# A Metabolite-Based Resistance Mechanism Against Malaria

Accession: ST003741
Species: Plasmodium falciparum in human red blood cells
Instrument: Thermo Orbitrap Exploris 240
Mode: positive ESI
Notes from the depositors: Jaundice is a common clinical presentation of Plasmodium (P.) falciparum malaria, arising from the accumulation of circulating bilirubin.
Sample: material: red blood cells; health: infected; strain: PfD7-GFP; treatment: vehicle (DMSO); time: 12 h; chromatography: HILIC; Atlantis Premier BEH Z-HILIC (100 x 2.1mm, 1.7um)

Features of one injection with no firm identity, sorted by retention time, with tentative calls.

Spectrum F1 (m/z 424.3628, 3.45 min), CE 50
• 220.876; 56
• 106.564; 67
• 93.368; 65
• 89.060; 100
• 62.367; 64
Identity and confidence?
Best ion formula, uncertain: C22H50NO6+. A better scan would help confirm this. Some main peaks are unassigned, so the spectrum may be mixed.

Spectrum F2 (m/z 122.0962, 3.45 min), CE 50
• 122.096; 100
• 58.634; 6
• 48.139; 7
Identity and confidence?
Best ion formula, uncertain: C8H12N+. A better scan would help confirm this.

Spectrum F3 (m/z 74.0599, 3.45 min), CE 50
• 74.060; 31 = C3H8NO+ precursor
• 72.260; 11
• 64.926; 10
• 57.070; 16
• 46.065; 100 = C2H8N+ loss of CO
• 45.383; 10
What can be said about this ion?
Ion formula C3H8NO+; adduct and structure open. Confidence 0.99. The spectrum may be mixed.
Possible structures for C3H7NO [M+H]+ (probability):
  0.07 Dimethylformamide, CN(C)C=O
  0.04 N-Methylacetamide, CNC(C)=O
  0.03 2-methyloxiran-2-amine, CC1(N)CO1
  0.03 Propanamide, CCC(N)=O
  0.83 other
